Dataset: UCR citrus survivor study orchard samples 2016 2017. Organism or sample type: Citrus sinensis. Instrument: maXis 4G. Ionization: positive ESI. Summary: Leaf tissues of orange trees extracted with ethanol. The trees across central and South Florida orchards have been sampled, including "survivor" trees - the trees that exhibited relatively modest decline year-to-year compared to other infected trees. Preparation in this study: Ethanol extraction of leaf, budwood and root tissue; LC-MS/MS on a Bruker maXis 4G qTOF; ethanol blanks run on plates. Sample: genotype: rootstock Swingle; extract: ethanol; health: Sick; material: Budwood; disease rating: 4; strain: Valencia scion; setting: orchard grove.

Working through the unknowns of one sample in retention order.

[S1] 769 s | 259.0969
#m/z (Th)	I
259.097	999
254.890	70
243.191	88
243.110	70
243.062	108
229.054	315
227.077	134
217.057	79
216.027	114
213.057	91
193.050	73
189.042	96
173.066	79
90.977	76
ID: The ion is C15H15O4+. This scan alone may not settle the call.

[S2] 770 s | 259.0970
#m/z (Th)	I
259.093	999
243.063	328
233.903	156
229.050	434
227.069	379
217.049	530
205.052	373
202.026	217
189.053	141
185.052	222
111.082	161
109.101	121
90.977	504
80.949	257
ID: Losses from the precursor: C3H6 to 217.049. Fragments with one fitting formula: 111.082 C7H11O+.

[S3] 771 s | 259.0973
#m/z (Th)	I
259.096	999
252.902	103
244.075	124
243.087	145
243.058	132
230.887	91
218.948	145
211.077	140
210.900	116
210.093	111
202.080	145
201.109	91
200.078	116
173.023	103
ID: The ion is C15H15O4+. This scan alone may not settle the call.

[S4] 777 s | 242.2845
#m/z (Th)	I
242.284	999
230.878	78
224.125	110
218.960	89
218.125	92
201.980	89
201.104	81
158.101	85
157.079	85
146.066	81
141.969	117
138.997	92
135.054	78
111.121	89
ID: Tentative composition C16H36N+.

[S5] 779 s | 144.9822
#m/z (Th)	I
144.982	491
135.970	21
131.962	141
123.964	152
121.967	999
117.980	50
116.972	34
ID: Reads as inorganic or metal-containing ion. Estimated probability 0.80.

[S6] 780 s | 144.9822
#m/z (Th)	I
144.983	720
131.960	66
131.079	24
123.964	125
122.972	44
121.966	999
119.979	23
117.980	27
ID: Reads as inorganic or metal-containing ion. Estimated probability 0.80.

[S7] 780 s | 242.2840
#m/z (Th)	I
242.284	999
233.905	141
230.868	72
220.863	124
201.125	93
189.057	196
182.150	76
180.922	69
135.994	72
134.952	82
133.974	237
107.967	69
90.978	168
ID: Tentative composition C16H36N+.

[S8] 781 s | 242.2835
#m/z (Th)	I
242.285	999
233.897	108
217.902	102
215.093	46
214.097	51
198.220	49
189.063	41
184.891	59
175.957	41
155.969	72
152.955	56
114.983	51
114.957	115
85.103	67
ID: Tentative composition C16H36N+.

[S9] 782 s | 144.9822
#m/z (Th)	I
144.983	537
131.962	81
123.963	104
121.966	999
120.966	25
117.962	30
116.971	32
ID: Reads as inorganic or metal-containing ion. Estimated probability 0.80.

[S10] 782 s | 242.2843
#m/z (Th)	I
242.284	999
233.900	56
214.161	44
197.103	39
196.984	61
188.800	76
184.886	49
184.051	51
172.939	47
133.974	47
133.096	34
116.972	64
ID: Tentative composition C16H36N+.

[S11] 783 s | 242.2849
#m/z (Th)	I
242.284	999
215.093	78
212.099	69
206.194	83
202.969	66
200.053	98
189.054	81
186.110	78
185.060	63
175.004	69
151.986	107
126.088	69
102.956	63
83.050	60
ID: Tentative composition C16H36N+. This scan alone may not settle the call.

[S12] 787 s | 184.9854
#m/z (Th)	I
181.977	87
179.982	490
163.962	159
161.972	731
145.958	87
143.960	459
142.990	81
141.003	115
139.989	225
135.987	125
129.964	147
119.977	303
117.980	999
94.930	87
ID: Reads as inorganic or metal-containing ion. Estimated probability 0.80.

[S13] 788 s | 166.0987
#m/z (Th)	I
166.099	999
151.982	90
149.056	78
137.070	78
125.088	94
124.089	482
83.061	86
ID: Tentative composition C8H12N3O+.

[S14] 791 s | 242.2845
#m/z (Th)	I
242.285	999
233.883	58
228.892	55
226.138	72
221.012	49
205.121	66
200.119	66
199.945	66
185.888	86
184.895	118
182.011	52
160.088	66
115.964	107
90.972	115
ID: Tentative composition C16H36N+.

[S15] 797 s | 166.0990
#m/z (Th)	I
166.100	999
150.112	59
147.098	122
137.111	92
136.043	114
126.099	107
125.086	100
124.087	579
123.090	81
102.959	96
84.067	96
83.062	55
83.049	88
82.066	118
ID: Fragments with one fitting formula: 83.062 C4H7N2+, 82.066 C5H8N+.

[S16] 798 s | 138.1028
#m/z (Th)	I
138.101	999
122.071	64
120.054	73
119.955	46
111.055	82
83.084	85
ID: C7H12N3+; most likely C7H11N3 as [M+H]+. No structure assigned.

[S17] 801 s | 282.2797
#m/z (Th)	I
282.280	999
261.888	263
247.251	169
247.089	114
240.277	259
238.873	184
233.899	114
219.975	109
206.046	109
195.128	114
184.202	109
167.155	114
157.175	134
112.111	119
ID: The ion is C18H36NO+. This scan alone may not settle the call. Much of the strong signal is not assigned to this ion.

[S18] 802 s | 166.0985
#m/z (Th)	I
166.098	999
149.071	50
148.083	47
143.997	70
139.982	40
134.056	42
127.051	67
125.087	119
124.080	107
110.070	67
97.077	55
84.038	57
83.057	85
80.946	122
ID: Tentative composition C8H12N3O+. This scan alone may not settle the call.

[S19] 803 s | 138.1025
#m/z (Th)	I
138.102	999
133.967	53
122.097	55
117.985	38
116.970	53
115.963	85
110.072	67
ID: Tentative composition C7H12N3+. This scan alone may not settle the call.

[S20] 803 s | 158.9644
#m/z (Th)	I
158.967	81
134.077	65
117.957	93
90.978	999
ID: Likely salt cluster ion: C2H2O4Na3+. This scan alone may not settle the call. Estimated probability 0.95.

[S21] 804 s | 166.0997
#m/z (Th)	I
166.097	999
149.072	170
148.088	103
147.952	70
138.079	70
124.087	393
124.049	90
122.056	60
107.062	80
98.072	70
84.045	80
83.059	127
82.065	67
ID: Fragments with one fitting formula: 84.045 C4H6NO+. Possible markers: 84.045 (glutamate or glutamine fragment).

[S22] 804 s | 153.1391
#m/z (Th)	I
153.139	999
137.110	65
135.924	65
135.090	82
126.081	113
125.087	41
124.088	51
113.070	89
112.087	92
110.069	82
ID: Tentative composition C9H17N2+. This scan alone may not settle the call.

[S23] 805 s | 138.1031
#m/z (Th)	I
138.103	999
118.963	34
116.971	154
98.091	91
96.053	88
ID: Tentative composition C7H12N3+.

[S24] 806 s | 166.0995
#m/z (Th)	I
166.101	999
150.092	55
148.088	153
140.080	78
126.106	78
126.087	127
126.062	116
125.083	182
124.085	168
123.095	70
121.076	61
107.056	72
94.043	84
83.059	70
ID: Losses from the precursor: H2O to 148.088, HNCO to 123.095.

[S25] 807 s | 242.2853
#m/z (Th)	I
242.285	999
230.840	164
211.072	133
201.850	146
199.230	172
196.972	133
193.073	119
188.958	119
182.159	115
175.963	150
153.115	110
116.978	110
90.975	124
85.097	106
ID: Tentative composition C16H36N+.

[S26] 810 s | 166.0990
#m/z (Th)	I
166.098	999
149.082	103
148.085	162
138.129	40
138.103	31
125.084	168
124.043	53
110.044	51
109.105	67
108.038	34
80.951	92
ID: Tentative composition C8H12N3O+. This scan alone may not settle the call.

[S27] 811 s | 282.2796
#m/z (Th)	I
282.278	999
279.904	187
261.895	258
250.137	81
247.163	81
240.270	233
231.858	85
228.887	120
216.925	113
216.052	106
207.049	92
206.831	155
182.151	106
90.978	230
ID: Tentative composition C18H36NO+.

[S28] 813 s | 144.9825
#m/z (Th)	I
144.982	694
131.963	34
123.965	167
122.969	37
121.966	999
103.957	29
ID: Reads as inorganic or metal-containing ion. Estimated probability 0.80.

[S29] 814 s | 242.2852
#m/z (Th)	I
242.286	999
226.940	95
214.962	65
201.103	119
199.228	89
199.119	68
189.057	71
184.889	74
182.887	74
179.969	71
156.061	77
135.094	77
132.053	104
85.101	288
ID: Tentative composition C16H36N+.
